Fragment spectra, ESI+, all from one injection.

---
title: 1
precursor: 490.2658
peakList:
  - {mz: 86.0965, intensity: 147, ann: "C5H12N+"}
  - {mz: 116.0721, intensity: 127}
  - {mz: 120.0793, intensity: 236}
  - {mz: 132.0795, intensity: 230}
  - {mz: 145.0280, intensity: 589, ann: "C9H5O2+"}
  - {mz: 146.0627, intensity: 231}
  - {mz: 147.0420, intensity: 544, ann: "C7H5N3O+•"}
  - {mz: 148.0479, intensity: 217}
  - {mz: 149.0569, intensity: 154}
  - {mz: 175.1151, intensity: 140}
  - {mz: 177.0542, intensity: 999, ann: "C10H9O3+"}
  - {mz: 178.0606, intensity: 258, ann: "C8H8N3O2+"}
  - {mz: 211.1426, intensity: 147, ann: "C9H17N5O+•"}
  - {mz: 217.1336, intensity: 184, ann: "C13H17N2O+"}
Likely formula C24H35N5O6 ([M+H]+, ion C24H36N5O6+). A better scan would help confirm this. Retention 236 s.

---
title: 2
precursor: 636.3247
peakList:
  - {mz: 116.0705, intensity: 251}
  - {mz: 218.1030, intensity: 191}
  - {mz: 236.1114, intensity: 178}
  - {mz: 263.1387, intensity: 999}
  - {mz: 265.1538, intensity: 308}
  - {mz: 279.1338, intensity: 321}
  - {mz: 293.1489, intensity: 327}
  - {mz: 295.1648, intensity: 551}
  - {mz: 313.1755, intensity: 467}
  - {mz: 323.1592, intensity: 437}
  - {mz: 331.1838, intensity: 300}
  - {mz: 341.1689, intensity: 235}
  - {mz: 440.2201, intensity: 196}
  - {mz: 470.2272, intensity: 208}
Fragments with one fitting formula: 116.0705 C5H10NO2+. Candidate ion formulas, none certain: C33H47N3NaO8+ (96% of fragment height). Retention 228 s.

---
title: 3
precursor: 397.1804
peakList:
  - {mz: 119.0504, intensity: 100}
  - {mz: 136.0762, intensity: 65, ann: "C8H10NO+"}
  - {mz: 137.0824, intensity: 72}
  - {mz: 147.0639, intensity: 60}
  - {mz: 148.0762, intensity: 166, ann: "C9H10NO+"}
  - {mz: 150.0914, intensity: 88, ann: "C9H12NO+"}
  - {mz: 176.1070, intensity: 264, ann: "C11H14NO+"}
  - {mz: 191.0930, intensity: 67}
  - {mz: 192.1375, intensity: 269, ann: "C12H18NO+"}
  - {mz: 216.1373, intensity: 266, ann: "C14H18NO+"}
  - {mz: 217.1443, intensity: 91}
  - {mz: 234.1493, intensity: 999, ann: "C14H20NO2+"}
  - {mz: 235.1526, intensity: 61}
  - {mz: 241.0757, intensity: 70}
Best ion formula, uncertain: C19H29N2O5S+. Retention 231 s.

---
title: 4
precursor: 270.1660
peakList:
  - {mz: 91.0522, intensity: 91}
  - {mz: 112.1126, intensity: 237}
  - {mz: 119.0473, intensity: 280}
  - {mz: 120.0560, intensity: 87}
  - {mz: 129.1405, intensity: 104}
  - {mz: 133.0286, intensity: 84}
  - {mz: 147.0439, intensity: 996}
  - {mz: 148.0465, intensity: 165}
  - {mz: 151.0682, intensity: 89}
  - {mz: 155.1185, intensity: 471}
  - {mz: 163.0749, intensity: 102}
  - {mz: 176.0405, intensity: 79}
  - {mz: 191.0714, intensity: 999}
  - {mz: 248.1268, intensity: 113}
Fragments with one fitting formula: 155.1185 C8H15N2O+, 112.1126 C7H14N+. Retention 238 s.

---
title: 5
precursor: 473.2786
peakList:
  - {mz: 116.0719, intensity: 90}
  - {mz: 120.0802, intensity: 103, ann: "C8H10N+"}
  - {mz: 145.0279, intensity: 175, ann: "C9H5O2+"}
  - {mz: 172.1169, intensity: 278}
  - {mz: 173.1187, intensity: 74}
  - {mz: 177.0541, intensity: 469, ann: "C10H9O3+"}
  - {mz: 183.1516, intensity: 122}
  - {mz: 187.1465, intensity: 242}
  - {mz: 215.1406, intensity: 77}
  - {mz: 217.1366, intensity: 239, ann: "C10H21N2OS+"}
  - {mz: 218.1413, intensity: 58}
  - {mz: 229.1544, intensity: 999, ann: "C11H21N2O3+"}
  - {mz: 230.1543, intensity: 64, ann: "C15H20NO+"}
  - {mz: 297.1760, intensity: 60}
Best ion formula, uncertain: C22H41N4O5S+. Retention 231 s.

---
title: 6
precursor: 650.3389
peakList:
  - {mz: 116.0699, intensity: 104, ann: "C5H10NO2+"}
  - {mz: 213.1590, intensity: 222, ann: "C11H21N2O2+"}
  - {mz: 239.1035, intensity: 88, ann: "C11H15N2O4+"}
  - {mz: 241.1562, intensity: 212, ann: "C15H19N3+•"}
  - {mz: 247.1280, intensity: 999, ann: "C10H19N2O5+"}
  - {mz: 250.1272, intensity: 121}
  - {mz: 263.1388, intensity: 376, ann: "C14H19N2O3+"}
  - {mz: 274.1333, intensity: 139, ann: "C18H16N3+"}
  - {mz: 316.1876, intensity: 92}
  - {mz: 342.2083, intensity: 170, ann: "C24H26N2+•"}
  - {mz: 360.2121, intensity: 550, ann: "C16H30N3O6+"}
  - {mz: 370.1968, intensity: 132, ann: "C17H28N3O6+"}
  - {mz: 388.2115, intensity: 319, ann: "C22H30NO5+"}
  - {mz: 389.2137, intensity: 101}
Likely formula C31H47N5O10 ([M+H]+, ion C31H48N5O10+). Class: Carboxylic acids and derivatives. Retention 231 s.

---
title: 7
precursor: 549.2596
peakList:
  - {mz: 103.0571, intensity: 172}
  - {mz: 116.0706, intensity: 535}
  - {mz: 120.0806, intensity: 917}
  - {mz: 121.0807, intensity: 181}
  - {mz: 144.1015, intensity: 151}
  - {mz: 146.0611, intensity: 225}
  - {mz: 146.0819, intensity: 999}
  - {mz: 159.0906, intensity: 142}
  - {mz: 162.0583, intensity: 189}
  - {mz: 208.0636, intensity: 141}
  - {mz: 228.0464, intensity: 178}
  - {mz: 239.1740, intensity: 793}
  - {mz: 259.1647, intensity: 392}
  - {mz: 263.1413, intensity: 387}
Fragments with one fitting formula: 120.0806 C8H10N+, 116.0706 C5H10NO2+. Possible markers: 120.0806 (phenylalanine immonium). Retention 237 s.

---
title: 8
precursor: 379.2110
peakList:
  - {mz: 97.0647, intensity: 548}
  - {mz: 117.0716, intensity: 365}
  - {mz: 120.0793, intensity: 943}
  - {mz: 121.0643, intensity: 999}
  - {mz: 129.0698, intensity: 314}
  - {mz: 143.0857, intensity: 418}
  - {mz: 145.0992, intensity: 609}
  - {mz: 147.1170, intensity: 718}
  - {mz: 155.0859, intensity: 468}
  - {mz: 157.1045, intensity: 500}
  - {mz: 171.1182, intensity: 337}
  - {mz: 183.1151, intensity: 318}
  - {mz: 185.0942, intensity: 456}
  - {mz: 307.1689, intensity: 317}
Fragments with one fitting formula: 155.0859 C12H11+, 147.1170 C11H15+, 143.0857 C11H11+, 129.0698 C10H9+, 97.0647 C6H9O+. Retention 232 s.

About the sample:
Organism: Mus musculus
Acquired on: maXis
Preparation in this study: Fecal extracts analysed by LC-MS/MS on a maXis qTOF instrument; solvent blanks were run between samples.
Sample: material: feces; method: maXis qTOF, LC-MS/MS; time: 48 hours; treatment: antibiotics (ampicillin, vancomycin, neomycin, metronidazole) and bile acid gavage
Study: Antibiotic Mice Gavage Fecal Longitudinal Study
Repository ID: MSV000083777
